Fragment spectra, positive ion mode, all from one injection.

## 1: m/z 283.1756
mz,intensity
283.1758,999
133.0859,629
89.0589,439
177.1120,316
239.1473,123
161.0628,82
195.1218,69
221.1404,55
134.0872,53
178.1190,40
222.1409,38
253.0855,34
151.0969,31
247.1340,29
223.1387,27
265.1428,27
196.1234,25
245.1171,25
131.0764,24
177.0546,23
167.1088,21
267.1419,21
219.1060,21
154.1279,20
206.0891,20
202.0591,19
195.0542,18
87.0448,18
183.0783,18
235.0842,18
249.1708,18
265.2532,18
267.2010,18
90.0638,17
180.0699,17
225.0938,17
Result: Tentatively Hexaethylene glycol, OCCOCCOCCOCCOCCOCCO (C12H26O7, [M+H]+). A better scan would help confirm this. It comes off at 157 s.
Possible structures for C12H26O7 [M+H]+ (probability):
- Hexaethylene glycol, OCCOCCOCCOCCOCCOCCO, p=0.52
- something else, p=0.48
Peak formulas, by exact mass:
- 89.0589 C4H9O2+
- 133.0859 C6H13O3+
- 151.0969 C6H15O4+
- 177.1120 C8H17O4+
- 195.1218 C8H19O5+
- 283.1758 C12H27O7+ precursor

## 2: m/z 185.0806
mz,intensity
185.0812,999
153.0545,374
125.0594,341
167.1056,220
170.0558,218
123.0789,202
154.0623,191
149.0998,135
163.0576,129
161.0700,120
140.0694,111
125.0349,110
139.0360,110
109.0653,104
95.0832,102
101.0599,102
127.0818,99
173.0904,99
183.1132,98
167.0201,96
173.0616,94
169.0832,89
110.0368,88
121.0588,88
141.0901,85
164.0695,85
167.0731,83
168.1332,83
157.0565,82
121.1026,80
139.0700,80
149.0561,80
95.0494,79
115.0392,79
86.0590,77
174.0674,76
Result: Composition C9H13O4+; not identified further. May be an in-source fragment. It comes off at 167 s.

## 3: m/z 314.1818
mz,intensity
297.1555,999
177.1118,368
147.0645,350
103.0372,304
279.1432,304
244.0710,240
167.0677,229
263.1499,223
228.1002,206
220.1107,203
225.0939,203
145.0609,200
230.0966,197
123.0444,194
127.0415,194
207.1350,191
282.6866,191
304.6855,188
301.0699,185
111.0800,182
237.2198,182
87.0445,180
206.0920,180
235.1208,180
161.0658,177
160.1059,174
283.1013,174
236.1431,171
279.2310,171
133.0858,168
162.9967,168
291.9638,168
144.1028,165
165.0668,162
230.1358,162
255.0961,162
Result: Losses from the precursor: NH3 to 297.1555, H2O + NH3 to 279.1432. Ranked ion formulas (unconfirmed): C12H28NO8+, score 0.58. Under C12H28NO8+: peaks explained: 297.1555 C12H25O8+, 279.1432 C12H23O7+, 177.1118 C8H17O4+, 147.0645 C6H11O4+, 133.0858 C6H13O3+, 123.0444 C7H7O2+, 111.0800 C7H11O+, 87.0445 C4H7O2+. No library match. It comes off at 156 s.

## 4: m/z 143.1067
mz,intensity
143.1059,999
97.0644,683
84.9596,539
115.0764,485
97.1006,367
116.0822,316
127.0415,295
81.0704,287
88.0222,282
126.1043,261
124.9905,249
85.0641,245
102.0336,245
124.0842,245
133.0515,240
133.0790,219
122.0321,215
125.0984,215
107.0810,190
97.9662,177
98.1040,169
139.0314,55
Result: Ion C8H15O2+, likely [M+H]+ of C8H14O2; structure open. It comes off at 162 s.

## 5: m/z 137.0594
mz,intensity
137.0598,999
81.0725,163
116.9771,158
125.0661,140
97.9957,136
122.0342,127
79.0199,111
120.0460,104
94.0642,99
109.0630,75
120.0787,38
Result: Composition C8H9O2+; not identified further. A better scan would help confirm this. It comes off at 161 s.

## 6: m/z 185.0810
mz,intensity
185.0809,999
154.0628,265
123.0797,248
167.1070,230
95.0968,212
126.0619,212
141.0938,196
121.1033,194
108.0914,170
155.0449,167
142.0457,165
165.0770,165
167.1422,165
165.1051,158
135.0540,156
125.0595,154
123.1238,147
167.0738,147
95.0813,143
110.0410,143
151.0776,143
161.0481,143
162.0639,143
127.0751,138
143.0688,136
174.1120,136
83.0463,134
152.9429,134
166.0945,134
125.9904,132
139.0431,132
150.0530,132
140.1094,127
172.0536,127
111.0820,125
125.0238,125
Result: Composition C9H13O4+; not identified further. Some main peaks are unassigned, so the spectrum may be mixed. It comes off at 166 s.

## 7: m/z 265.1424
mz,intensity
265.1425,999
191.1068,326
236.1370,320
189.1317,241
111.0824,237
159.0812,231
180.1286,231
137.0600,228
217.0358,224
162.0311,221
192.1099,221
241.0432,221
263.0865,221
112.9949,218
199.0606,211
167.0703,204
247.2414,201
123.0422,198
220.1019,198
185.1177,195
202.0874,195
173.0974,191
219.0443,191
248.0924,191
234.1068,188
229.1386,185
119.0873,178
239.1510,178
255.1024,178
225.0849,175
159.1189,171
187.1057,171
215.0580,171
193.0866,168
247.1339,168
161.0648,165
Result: Composition C15H21O4+; not identified further. A better scan would help confirm this. Some main peaks are unassigned, so the spectrum may be mixed. It comes off at 157 s.

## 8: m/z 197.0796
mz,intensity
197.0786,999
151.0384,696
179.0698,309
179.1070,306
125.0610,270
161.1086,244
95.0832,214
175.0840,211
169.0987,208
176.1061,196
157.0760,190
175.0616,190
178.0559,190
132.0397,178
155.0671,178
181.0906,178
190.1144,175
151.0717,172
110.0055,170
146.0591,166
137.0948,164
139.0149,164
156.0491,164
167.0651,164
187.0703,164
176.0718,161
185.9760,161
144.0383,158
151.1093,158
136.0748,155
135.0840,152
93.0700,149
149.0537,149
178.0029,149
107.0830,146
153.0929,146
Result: Losses from the precursor: H2O to 179.0698, C2H6O to 151.0384. By mass alone: 93.0700 C7H9+. Formula: undetermined. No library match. It comes off at 165 s.

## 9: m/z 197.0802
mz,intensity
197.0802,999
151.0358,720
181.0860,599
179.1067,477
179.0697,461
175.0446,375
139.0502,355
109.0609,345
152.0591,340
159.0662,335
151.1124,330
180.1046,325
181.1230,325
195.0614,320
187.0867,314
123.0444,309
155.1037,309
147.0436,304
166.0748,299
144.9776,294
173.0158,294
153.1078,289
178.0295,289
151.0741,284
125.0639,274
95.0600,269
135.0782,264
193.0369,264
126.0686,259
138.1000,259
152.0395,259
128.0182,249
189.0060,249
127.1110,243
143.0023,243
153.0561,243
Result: Composition C10H13O4+; not identified further. A better scan would help confirm this. Some main peaks are unassigned, so the spectrum may be mixed. It comes off at 162 s.

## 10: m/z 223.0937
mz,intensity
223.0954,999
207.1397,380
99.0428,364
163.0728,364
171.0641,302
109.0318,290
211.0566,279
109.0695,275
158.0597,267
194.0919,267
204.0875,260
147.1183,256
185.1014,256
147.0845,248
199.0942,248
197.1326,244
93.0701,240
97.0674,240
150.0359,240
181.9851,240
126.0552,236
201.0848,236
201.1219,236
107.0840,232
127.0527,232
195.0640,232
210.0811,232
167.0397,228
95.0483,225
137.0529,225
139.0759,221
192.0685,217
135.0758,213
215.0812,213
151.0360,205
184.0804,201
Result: Ion formula probably C10H16NaO4+. A better scan would help confirm this. Some main peaks are unassigned, so the spectrum may be mixed. It comes off at 166 s.

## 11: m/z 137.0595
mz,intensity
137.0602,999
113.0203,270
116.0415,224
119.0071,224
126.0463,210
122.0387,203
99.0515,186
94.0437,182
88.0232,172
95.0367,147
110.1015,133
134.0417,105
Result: Ion formula probably C8H9O2+. A better scan would help confirm this. Some main peaks are unassigned, so the spectrum may be mixed. It comes off at 162 s.

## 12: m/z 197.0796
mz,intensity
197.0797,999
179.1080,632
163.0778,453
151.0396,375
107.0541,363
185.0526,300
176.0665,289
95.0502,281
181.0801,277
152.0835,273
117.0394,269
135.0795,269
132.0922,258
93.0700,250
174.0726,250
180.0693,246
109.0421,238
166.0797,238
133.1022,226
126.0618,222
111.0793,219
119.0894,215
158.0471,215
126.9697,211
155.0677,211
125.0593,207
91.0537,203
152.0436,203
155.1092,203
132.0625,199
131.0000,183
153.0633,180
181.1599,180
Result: Composition C10H13O4+; not identified further. A better scan would help confirm this. Some main peaks are unassigned, so the spectrum may be mixed. It comes off at 163 s.

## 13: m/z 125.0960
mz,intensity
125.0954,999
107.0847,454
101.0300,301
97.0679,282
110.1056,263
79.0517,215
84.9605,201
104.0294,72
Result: Composition C8H13O+; not identified further. It comes off at 161 s.

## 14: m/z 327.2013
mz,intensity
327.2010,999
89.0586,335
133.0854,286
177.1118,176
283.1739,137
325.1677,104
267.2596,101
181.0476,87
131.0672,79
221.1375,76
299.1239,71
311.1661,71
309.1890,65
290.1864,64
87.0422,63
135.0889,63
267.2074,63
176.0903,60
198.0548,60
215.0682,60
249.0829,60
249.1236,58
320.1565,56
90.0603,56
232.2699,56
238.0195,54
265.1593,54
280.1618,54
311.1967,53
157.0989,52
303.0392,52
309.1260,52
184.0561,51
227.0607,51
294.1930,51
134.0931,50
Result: Ion formula probably C14H31O8+. It comes off at 166 s.

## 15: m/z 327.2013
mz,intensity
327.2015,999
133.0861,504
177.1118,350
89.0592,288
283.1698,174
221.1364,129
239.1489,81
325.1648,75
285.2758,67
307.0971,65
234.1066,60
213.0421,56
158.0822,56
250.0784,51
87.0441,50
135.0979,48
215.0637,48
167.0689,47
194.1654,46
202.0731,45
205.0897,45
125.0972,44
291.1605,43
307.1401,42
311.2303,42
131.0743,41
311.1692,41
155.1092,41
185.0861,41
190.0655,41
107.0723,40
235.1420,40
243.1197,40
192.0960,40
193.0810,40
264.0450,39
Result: Tentatively heptaethylene glycol, OCCOCCOCCOCCOCCOCCOCCO (C14H30O8, [M+H]+). It comes off at 167 s.
Possible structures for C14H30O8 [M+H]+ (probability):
- heptaethylene glycol, OCCOCCOCCOCCOCCOCCOCCO, p=0.62
- CCOC(O)COCCOCCOCCOCCOCCO, p=0.03
- something else, p=0.35
Peak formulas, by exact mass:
- 87.0441 C4H7O2+
- 89.0592 C4H9O2+
- 125.0972 C8H13O+
- 133.0861 C6H13O3+
- 177.1118 C8H17O4+
- 239.1489 C10H23O6+
- 311.1692 C13H27O8+
- 327.2015 C14H31O8+ precursor

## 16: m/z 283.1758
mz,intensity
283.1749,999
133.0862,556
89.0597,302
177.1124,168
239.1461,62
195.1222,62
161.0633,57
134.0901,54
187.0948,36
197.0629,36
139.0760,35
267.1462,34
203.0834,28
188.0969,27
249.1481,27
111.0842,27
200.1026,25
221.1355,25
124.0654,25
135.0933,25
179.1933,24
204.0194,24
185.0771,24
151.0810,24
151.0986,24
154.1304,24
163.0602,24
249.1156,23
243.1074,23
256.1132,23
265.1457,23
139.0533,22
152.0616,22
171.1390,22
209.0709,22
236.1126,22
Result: Tentatively Hexaethylene glycol, OCCOCCOCCOCCOCCOCCO (C12H26O7, [M+H]+). A better scan would help confirm this. It comes off at 156 s.
Possible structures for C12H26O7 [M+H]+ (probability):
- Hexaethylene glycol, OCCOCCOCCOCCOCCOCCO, p=0.52
- something else, p=0.48
Peak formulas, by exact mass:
- 89.0597 C4H9O2+
- 133.0862 C6H13O3+
- 139.0760 C8H11O2+
- 171.1390 C10H19O2+
- 177.1124 C8H17O4+
- 195.1222 C8H19O5+
- 283.1749 C12H27O7+ precursor

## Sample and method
Listed for the study as a whole: Homo sapiens, environmental samples
MS platform: maXis
Preparation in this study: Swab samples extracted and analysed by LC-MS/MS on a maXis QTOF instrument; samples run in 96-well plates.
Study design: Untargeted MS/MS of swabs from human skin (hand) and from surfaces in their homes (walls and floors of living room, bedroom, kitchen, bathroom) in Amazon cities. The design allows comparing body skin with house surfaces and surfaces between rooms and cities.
Run details: material: house wall surface
Data set: Amazon skin and environmental samples
Accession: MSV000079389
